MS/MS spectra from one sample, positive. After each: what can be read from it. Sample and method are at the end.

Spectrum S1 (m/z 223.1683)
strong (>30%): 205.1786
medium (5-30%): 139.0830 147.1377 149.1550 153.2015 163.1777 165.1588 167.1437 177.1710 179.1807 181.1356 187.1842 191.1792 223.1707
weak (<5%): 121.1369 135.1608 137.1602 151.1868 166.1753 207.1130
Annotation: Ion formula probably C14H23O2+. This scan alone may not settle the call. Some main peaks are unassigned, so the spectrum may be mixed. RT 7.4 min.

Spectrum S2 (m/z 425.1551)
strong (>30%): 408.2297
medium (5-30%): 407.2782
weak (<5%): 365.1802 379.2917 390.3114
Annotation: Ion formula probably C22H26NaO7+. Another ion of the same compound would help confirm this. Some main peaks are unassigned, so the spectrum may be mixed. RT 6.9 min.

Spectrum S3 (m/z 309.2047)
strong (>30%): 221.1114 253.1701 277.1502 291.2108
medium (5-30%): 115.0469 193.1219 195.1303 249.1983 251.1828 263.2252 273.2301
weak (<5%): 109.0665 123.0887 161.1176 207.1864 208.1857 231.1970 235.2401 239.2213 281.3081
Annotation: The ion is C18H29O4+. This scan alone may not settle the call. Some main peaks are unassigned, so the spectrum may be mixed. RT 6.8 min.

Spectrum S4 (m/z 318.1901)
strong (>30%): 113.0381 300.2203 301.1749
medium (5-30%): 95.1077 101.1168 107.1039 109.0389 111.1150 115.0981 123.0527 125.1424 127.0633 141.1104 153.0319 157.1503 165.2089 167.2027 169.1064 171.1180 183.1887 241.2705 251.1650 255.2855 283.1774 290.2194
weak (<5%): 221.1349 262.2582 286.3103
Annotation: Low-mass fragments fit 113.0381 C9H5+, 109.0389 C5H5N2O+. RT 7.0 min.

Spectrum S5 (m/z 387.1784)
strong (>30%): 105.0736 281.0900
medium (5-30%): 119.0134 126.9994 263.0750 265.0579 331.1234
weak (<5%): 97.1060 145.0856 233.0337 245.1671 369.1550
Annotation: Ion formula probably C22H27O6+. This scan alone may not settle the call. Some main peaks are unassigned, so the spectrum may be mixed. RT 7.7 min.

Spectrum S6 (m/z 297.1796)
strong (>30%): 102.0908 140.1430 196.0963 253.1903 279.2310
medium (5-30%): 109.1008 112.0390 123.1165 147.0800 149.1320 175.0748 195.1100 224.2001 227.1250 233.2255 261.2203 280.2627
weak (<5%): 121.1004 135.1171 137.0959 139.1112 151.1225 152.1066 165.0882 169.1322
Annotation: C15H25N2O4+; most likely C15H24N2O4 as [M+H]+. No structure assigned. This scan alone may not settle the call. RT 6.9 min.
Fragment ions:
  m/z 102.0908 C5H12NO+
  m/z 109.1008 C8H13+
  m/z 112.0390 C5H6NO2+
  m/z 123.1165 C9H15+
  m/z 140.1430 C9H18N+
  m/z 147.0800 C10H11O+
  m/z 149.1320 C11H17+
  m/z 196.0963 C10H14NO3+
  m/z 253.1903 C14H25N2O2+

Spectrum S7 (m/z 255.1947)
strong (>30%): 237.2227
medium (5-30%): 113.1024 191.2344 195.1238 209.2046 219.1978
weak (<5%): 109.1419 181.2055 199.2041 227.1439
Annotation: The ion is C15H27O3+. This scan alone may not settle the call. Some main peaks are unassigned, so the spectrum may be mixed. RT 7.1 min.

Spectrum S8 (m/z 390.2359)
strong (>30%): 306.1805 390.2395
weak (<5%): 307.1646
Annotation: C21H32N3O4+; most likely C21H31N3O4 as [M+H]+. No structure assigned. RT 6.7 min.
Fragment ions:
  m/z 306.1805 C16H24N3O3+
  m/z 390.2395 C21H32N3O4+ (precursor)

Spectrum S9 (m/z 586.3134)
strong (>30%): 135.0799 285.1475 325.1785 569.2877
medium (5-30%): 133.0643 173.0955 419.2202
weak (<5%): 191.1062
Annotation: [M+NH4]+ of C36H40O6; a weak lead is CC(C)(c1ccc(O)cc1)c1ccc(OCC(O)COc2ccc(C(C)(C)c3ccc(OCC4CO4)cc3)cc2)cc1 or something close to it. RT 6.8 min.
Fragment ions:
  m/z 133.0643 C9H9O+
  m/z 135.0799 C9H11O+
  m/z 173.0955 C12H13O+
  m/z 285.1475 C18H21O3+
  m/z 325.1785 C21H25O3+
  m/z 419.2202 C27H31O4+
  m/z 569.2877 C36H41O6+
Chance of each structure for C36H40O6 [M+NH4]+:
  CC(C)(c1ccc(O)cc1)c1ccc(OCC(O)COc2ccc(C(C)(C)c3ccc(OCC4CO4)cc3)cc2)cc1 (39%)
  CC1(C)c2ccc(cc2)OCC(O)COc2ccc(cc2)C(C)(C)c2ccc(cc2)OCC(O)COc2ccc1cc2 (32%)
  something else (29%)

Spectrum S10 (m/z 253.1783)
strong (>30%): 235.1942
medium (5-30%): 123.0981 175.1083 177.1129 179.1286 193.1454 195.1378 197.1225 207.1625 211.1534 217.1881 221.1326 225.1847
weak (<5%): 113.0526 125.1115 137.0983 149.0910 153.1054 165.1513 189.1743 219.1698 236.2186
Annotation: Ion formula probably C15H25O3+. This scan alone may not settle the call. Some main peaks are unassigned, so the spectrum may be mixed. RT 6.9 min.

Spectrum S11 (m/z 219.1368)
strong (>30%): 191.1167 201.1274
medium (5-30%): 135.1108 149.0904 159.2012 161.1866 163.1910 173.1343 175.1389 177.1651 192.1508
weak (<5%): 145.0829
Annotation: Ion formula probably C14H19O2+. RT 6.9 min.

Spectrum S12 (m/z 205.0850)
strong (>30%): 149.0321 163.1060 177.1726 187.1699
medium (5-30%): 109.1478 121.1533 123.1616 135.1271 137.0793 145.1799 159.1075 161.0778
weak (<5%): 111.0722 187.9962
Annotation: Ion formula probably C12H13O3+. This scan alone may not settle the call. Some main peaks are unassigned, so the spectrum may be mixed. RT 6.8 min.

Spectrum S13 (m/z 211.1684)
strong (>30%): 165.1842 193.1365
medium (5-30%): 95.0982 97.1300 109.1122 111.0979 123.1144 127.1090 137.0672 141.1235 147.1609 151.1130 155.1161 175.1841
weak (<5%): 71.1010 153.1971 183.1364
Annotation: Ion formula probably C13H23O2+. This scan alone may not settle the call. Some main peaks are unassigned, so the spectrum may be mixed. RT 7.6 min.

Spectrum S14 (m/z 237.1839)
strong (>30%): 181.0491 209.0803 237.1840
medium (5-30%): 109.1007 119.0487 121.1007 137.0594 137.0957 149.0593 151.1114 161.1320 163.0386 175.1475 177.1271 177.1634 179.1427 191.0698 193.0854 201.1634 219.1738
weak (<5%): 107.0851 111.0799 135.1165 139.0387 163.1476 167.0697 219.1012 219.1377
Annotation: C15H25O2+; most likely C15H24O2 as [M+H]+. No structure assigned. Some main peaks are unassigned, so the spectrum may be mixed. RT 7.6 min.

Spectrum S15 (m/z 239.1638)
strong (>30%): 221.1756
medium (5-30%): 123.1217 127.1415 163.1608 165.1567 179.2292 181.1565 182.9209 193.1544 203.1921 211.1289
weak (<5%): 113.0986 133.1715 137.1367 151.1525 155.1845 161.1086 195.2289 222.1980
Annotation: Ion formula probably C14H23O3+. This scan alone may not settle the call. Some main peaks are unassigned, so the spectrum may be mixed. RT 6.9 min.

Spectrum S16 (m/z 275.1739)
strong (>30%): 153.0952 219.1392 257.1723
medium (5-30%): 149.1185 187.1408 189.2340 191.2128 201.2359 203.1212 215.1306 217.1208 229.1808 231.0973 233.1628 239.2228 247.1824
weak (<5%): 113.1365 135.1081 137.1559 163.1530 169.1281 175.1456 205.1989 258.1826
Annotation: Ion formula probably C16H23N2O2+. This scan alone may not settle the call. RT 7.3 min.

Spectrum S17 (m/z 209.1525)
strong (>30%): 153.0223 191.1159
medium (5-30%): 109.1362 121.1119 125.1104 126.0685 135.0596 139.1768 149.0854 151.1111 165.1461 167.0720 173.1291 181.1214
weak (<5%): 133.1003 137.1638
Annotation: Ion formula probably C13H21O2+. This scan alone may not settle the call. Some main peaks are unassigned, so the spectrum may be mixed. RT 7.3 min.

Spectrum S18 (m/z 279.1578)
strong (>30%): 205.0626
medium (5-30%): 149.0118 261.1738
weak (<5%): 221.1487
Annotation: The ion is C16H23O4+. This scan alone may not settle the call. Some main peaks are unassigned, so the spectrum may be mixed. RT 6.8 min.

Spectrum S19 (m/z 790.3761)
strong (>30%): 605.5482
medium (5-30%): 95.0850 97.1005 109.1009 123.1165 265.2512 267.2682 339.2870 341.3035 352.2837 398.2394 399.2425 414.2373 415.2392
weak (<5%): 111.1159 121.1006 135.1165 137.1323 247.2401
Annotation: Low-mass fragments fit 123.1165 C9H15+, 109.1009 C8H13+, 97.1005 C7H13+, 95.0850 C7H11+. RT 7.3 min.

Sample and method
Organism: Homo sapiens
Instrument: LTQ Orbitrap Velos
Sample metadata: method: lipidomics, positive mode, HSS T3 column, LTQ Orbitrap Velos; material: primary human microvascular endothelial cells; extract: MPLEx chloroform phase (lipids); time: 24 h; treatment: icMERS-CoV infection
Study: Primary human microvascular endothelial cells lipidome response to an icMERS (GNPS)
